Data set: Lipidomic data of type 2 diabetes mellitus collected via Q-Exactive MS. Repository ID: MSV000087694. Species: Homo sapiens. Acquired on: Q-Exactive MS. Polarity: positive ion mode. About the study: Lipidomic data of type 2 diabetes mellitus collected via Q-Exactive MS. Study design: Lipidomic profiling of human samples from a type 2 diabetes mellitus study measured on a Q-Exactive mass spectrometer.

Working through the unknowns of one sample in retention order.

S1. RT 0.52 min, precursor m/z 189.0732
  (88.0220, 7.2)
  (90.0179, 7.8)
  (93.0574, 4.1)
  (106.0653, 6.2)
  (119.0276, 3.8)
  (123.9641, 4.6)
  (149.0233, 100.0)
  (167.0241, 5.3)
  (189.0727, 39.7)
Unassigned.

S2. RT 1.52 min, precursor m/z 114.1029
  (55.0186, 3.2)
  (56.0503, 2.8)
  (58.0658, 3.6)
  (70.0658, 3.7)
  (71.0611, 100.0) [C3H7N2+]
  (72.0450, 7.3)
  (72.0814, 7.9) [C4H10N+]
  (88.9373, 7.0)
  (92.0215, 2.6)
  (96.0812, 13.3)
  (114.1028, 62.0) [C5H12N3+ precursor]
C5H12N3+; most likely C5H11N3 as [M+H]+. No structure assigned. Confidence 0.73.

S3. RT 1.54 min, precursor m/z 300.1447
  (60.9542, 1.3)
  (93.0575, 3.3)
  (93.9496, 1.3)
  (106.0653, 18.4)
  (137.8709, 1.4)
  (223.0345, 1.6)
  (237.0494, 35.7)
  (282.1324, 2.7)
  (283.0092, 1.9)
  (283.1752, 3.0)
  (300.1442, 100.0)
Best ion formula, uncertain: C14H22NO6+. This scan alone may not settle the call.

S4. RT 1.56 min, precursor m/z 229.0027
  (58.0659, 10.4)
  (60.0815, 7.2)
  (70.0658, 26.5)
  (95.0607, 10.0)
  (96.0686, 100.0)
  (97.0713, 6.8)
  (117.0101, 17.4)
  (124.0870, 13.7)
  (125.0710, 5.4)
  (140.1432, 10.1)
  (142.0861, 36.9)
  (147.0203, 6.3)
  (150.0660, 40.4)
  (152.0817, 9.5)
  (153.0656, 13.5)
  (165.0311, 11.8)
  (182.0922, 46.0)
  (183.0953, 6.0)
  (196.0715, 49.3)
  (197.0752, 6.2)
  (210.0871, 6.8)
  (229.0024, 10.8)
No annotation.

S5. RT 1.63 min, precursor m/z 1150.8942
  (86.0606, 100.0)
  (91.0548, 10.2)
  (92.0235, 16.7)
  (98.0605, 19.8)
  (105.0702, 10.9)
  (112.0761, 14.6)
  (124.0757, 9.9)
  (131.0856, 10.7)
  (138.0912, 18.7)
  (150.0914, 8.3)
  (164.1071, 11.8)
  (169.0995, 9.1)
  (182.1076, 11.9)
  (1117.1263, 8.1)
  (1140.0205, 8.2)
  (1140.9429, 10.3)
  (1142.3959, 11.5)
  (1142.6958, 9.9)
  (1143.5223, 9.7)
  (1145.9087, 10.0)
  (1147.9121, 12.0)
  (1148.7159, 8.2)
By mass alone: 164.1071 C10H14NO+, 150.0914 C9H12NO+, 131.0856 C10H11+, 124.0757 C7H10NO+, 112.0761 C6H10NO+, 105.0702 C8H9+, 98.0605 C5H8NO+, 91.0548 C7H7+, 86.0606 C4H8NO+.

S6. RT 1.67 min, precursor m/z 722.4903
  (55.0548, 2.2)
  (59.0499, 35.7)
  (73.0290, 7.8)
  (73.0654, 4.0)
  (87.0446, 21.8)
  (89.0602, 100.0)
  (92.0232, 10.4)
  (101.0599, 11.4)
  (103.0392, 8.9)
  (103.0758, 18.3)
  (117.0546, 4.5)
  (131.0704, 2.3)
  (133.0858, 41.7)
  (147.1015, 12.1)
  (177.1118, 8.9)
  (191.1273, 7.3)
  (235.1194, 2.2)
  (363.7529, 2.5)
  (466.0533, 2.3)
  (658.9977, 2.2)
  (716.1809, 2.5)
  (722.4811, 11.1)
By mass alone: 147.1015 C7H15O3+, 103.0758 C5H11O2+, 103.0392 C4H7O3+, 101.0599 C5H9O2+, 89.0602 C4H9O2+, 87.0446 C4H7O2+, 73.0290 C3H5O2+. Commonly read as 89.0602 (polyethylene glycol unit), though other structures fit.

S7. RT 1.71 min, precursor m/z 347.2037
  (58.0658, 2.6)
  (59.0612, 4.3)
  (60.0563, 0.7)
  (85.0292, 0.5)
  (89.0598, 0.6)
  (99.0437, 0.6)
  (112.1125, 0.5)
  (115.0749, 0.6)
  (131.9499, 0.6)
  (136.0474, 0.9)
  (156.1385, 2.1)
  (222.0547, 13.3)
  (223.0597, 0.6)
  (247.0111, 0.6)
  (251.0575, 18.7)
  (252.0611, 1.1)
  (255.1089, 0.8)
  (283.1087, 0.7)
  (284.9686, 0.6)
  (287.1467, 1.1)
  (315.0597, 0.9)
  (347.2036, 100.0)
Best ion formula, uncertain: C15H32NaO7+. Another ion of the same compound would help confirm this.

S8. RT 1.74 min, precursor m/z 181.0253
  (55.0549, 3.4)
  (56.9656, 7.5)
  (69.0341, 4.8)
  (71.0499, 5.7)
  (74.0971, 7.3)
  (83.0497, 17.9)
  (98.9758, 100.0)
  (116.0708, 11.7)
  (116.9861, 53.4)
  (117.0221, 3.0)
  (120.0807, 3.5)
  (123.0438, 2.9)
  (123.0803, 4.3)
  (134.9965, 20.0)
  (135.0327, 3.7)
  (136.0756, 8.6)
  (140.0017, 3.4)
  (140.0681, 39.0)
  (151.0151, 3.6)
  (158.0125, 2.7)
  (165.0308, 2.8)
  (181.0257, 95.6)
Reads as calcium adduct ion (CaC3H11NO5+). Confidence 0.63.

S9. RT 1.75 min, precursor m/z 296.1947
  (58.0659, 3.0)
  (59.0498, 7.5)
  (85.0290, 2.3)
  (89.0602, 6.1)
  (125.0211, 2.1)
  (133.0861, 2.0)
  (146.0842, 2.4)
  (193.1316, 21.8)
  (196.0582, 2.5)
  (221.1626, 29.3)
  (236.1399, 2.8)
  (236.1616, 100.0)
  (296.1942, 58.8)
Neutral losses: C2H5NO2 to 221.1626. By mass alone: 89.0602 C4H9O2+, 59.0498 C3H7O+.

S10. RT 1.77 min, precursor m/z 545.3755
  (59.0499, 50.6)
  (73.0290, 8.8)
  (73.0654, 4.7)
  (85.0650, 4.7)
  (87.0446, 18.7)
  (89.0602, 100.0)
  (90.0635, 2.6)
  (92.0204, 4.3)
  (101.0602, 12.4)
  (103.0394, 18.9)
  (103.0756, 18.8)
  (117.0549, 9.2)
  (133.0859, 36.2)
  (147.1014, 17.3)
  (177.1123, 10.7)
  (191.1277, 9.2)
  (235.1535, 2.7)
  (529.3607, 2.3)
By mass alone: 133.0859 C6H13O3+, 117.0549 C5H9O3+, 103.0756 C5H11O2+, 103.0394 C4H7O3+, 101.0602 C5H9O2+, 89.0602 C4H9O2+, 87.0446 C4H7O2+, 73.0290 C3H5O2+. Commonly read as 133.0859 (polyethylene glycol unit), 89.0602 (polyethylene glycol unit), though other structures fit.

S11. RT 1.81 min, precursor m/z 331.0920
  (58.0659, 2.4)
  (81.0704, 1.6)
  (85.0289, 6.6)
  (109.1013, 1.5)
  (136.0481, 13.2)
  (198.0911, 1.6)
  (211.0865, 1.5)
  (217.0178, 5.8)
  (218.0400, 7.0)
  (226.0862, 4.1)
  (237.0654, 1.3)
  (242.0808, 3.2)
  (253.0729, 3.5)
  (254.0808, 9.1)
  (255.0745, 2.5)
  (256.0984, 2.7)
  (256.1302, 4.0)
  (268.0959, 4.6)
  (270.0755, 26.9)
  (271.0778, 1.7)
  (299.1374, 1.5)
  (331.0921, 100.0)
Ion formula C16H15N2O6+; adduct and structure open.

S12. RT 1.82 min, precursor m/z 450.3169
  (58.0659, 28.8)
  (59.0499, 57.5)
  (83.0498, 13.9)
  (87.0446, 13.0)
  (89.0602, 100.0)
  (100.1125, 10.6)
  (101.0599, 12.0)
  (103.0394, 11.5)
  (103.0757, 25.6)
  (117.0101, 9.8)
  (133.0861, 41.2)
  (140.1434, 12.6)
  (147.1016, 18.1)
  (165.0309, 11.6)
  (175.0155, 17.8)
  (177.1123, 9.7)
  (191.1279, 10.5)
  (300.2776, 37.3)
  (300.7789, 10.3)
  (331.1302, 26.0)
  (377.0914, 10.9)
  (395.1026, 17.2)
By mass alone: 147.1016 C7H15O3+, 140.1434 C9H18N+, 133.0861 C6H13O3+, 103.0757 C5H11O2+, 103.0394 C4H7O3+, 101.0599 C5H9O2+, 100.1125 C6H14N+, 89.0602 C4H9O2+, 87.0446 C4H7O2+, 83.0498 C5H7O+. Commonly read as 133.0861 (polyethylene glycol unit), 89.0602 (polyethylene glycol unit), though other structures fit.

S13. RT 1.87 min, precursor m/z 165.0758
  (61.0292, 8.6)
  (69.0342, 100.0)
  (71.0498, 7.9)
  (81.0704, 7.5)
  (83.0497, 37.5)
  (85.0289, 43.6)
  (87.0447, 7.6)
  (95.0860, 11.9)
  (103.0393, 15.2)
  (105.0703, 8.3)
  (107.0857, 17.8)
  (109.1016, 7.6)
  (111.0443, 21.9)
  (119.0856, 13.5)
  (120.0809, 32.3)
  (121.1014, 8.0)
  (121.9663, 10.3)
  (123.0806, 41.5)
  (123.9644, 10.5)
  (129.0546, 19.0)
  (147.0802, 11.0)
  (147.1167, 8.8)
Neutral losses: 2 H2O to 129.0546, 3 H2O to 111.0443. By mass alone: 103.0393 C4H7O3+, 95.0860 C7H11+, 87.0447 C4H7O2+, 71.0498 C4H7O+.

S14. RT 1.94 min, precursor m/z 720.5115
  (55.0551, 6.0) [C4H7+]
  (57.0707, 14.4) [C4H9+]
  (59.0499, 42.6) [C3H7O+]
  (73.0291, 7.4) [C3H5O2+]
  (73.0654, 6.8) [C4H9O+]
  (87.0446, 14.9) [C4H7O2+]
  (87.0811, 4.5) [C5H11O+]
  (89.0602, 100.0) [C4H9O2+]
  (101.0601, 11.5) [C5H9O2+]
  (101.0965, 16.1) [C6H13O+]
  (103.0757, 16.8) [C5H11O2+]
  (117.0912, 5.6) [C6H13O2+]
  (131.1069, 4.3) [C7H15O2+]
  (133.0859, 27.3) [C6H13O3+]
  (145.1222, 16.6) [C8H17O2+]
  (147.1014, 10.6) [C7H15O3+]
  (161.1163, 4.0)
  (177.1118, 7.2) [C8H17O4+]
  (189.1480, 6.1) [C10H21O3+]
  (191.1280, 6.1) [C9H19O4+]
  (372.1891, 41.5)
  (720.5081, 14.9) [C34H74NO14+ precursor]
Best ion formula, uncertain: C34H74NO14+. Confidence 0.56.
Possible structures for C34H70O14 [M+NH4]+ (probability): CCCCOCCOCCOCCOCCOCCOCCOCCOCCOCCOCCOCCOCCOCCOCCCC (in silico), p=0.07; CCCCOCCOCC(C)OCC(C)OCC(C)OCC(C)OCCOCCOCCOCCOCCOCCOCCOCCO, p=0.04; other, p=0.89

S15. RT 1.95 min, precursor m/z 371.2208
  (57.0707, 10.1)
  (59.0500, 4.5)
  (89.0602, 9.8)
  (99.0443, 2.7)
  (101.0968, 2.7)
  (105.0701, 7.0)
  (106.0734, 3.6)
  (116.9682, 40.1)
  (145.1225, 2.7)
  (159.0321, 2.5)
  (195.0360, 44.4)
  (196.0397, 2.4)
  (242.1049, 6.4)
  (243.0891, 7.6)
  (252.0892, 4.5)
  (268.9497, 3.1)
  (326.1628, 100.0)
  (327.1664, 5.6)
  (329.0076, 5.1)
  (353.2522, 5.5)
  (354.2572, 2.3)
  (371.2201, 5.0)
By mass alone: 105.0701 C8H9+, 89.0602 C4H9O2+.

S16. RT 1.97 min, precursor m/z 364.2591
  (57.0707, 19.3) [C4H9+]
  (58.0659, 24.6) [C3H8N+]
  (85.0288, 14.5) [C4H5O2+]
  (92.0201, 3.8)
  (99.0445, 3.3)
  (140.1428, 16.1) [C9H18N+]
  (149.0595, 13.5) [C9H9O2+]
  (162.0912, 3.8)
  (179.1176, 3.4)
  (180.1018, 6.8) [C10H14NO2+]
  (205.1225, 11.0) [C13H17O2+]
  (233.1172, 20.2) [C14H17O3+]
  (262.1914, 7.2) [C15H24N3O+]
  (263.1745, 19.1)
  (272.1754, 11.8)
  (292.2014, 10.8)
  (332.1965, 8.9)
  (336.1701, 8.7)
  (346.2488, 100.0) [C20H32N3O2+]
  (347.2511, 3.7)
  (348.2274, 7.3)
  (364.2587, 39.3) [C20H34N3O3+ precursor]
Best ion formula, uncertain: C20H34N3O3+. Confidence 0.66.

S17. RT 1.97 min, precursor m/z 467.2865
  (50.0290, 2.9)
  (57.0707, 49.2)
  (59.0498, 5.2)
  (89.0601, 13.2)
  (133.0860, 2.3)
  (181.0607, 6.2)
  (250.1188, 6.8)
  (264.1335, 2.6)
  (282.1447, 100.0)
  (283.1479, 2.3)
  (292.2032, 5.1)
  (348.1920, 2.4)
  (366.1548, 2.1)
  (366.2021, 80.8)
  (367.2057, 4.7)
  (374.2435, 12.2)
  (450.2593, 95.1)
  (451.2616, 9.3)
By mass alone: 89.0601 C4H9O2+, 59.0498 C3H7O+.

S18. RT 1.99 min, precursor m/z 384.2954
  (57.0707, 37.5) [C4H9+]
  (59.0499, 43.6) [C3H7O+]
  (59.0612, 42.4)
  (83.0861, 6.4) [C6H11+]
  (85.0289, 17.5) [C4H5O2+]
  (87.0810, 8.4) [C5H11O+]
  (89.0602, 48.1) [C4H9O2+]
  (101.0965, 17.7) [C6H13O+]
  (103.0758, 11.6) [C5H11O2+]
  (107.0263, 6.4)
  (119.0492, 29.7) [C8H7O+]
  (120.0809, 100.0)
  (133.0860, 9.8) [C6H13O3+]
  (145.1219, 14.9) [C8H17O2+]
  (146.0599, 49.6)
  (159.1376, 16.4) [C9H19O2+]
  (178.0860, 72.9)
  (180.1017, 40.7) [C10H14NO2+]
  (203.1644, 6.9) [C11H23O3+]
  (352.1418, 56.3)
  (353.1464, 8.3)
  (367.2687, 44.2) [C18H39O7+]
Ion formula C18H42NO7+; adduct and structure open. This scan alone may not settle the call. Confidence 0.90.

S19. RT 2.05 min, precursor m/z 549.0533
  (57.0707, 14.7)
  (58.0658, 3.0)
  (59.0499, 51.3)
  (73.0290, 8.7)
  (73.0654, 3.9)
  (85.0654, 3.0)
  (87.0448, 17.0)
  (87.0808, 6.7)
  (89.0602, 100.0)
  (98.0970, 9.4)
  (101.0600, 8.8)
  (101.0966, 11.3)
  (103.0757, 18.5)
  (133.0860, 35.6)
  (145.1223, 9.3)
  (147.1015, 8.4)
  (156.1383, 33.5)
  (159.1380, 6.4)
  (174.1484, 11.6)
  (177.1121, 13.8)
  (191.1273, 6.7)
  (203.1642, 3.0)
By mass alone: 159.1380 C9H19O2+, 156.1383 C9H18NO+, 147.1015 C7H15O3+, 145.1223 C8H17O2+, 133.0860 C6H13O3+, 103.0757 C5H11O2+, 101.0966 C6H13O+, 101.0600 C5H9O2+, 98.0970 C6H12N+, 89.0602 C4H9O2+, 87.0808 C5H11O+, 87.0448 C4H7O2+, 73.0290 C3H5O2+. Commonly read as 133.0860 (polyethylene glycol unit), 89.0602 (polyethylene glycol unit), though other structures fit.

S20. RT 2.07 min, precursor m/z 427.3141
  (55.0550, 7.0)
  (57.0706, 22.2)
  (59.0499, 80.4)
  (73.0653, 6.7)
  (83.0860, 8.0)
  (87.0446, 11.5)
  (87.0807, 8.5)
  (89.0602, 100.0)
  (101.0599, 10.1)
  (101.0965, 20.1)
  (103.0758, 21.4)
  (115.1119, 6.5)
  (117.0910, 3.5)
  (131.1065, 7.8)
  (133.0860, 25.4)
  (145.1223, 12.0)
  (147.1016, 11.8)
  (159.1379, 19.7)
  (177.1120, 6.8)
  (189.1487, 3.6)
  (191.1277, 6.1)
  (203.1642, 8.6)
By mass alone: 159.1379 C9H19O2+, 147.1016 C7H15O3+, 145.1223 C8H17O2+, 133.0860 C6H13O3+, 131.1065 C7H15O2+, 115.1119 C7H15O+, 103.0758 C5H11O2+, 101.0965 C6H13O+, 101.0599 C5H9O2+, 89.0602 C4H9O2+, 87.0807 C5H11O+, 87.0446 C4H7O2+, 83.0860 C6H11+, 73.0653 C4H9O+. Commonly read as 133.0860 (polyethylene glycol unit), 89.0602 (polyethylene glycol unit), though other structures fit.

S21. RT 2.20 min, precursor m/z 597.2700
  (59.0500, 13.0) [C3H7O+]
  (89.0603, 12.6)
  (103.0758, 4.2) [C5H11O2+]
  (133.0860, 4.0)
  (209.1072, 6.7) [C14H13N2+]
  (225.1025, 4.0) [C14H13N2O+]
  (227.1179, 2.5) [C14H15N2O+]
  (237.1021, 5.1) [C15H13N2O+]
  (238.1083, 6.1) [C12H16NO4+]
  (251.1178, 3.3) [C16H15N2O+]
  (253.1342, 3.7) [C16H17N2O+]
  (269.1290, 4.7) [C16H17N2O2+]
  (279.1132, 4.2) [C17H15N2O2+]
  (283.1441, 3.7) [C17H19N2O2+]
  (285.1246, 3.4) [C16H17N2O3+]
  (297.1232, 57.6) [C17H17N2O3+]
  (298.1279, 4.4)
  (299.1395, 6.4) [C17H19N2O3+]
  (311.1389, 59.5) [C18H19N2O3+]
  (312.1429, 4.0)
  (313.1538, 3.9)
  (597.2703, 100.0) [C34H37N4O6+ precursor]
Best ion formula, uncertain: C34H37N4O6+. Confidence 0.68.

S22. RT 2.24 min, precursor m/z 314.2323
  (57.0706, 9.1) [C4H9+]
  (69.0705, 16.1) [C5H9+]
  (71.0860, 7.6) [C5H11+]
  (73.1050, 7.2)
  (85.0292, 12.9) [C4H5O2+]
  (87.8805, 7.4)
  (92.0192, 32.6)
  (92.0244, 8.2)
  (95.0860, 7.5) [C7H11+]
  (97.1014, 9.0) [C7H13+]
  (105.0336, 9.3) [C7H5O+]
  (109.1018, 13.2) [C8H13+]
  (111.0815, 7.5) [C7H11O+]
  (121.1016, 8.5) [C9H13+]
  (149.0600, 100.0) [C9H9O2+]
  (183.8635, 7.5)
  (195.1379, 17.3) [C12H19O2+]
  (202.9072, 8.2)
  (251.9879, 8.5)
  (296.3304, 52.2)
  (304.7389, 8.1)
  (314.2362, 76.0) [C17H32NO4+ precursor]
Best ion formula, uncertain: C17H32NO4+. Confidence 0.74.
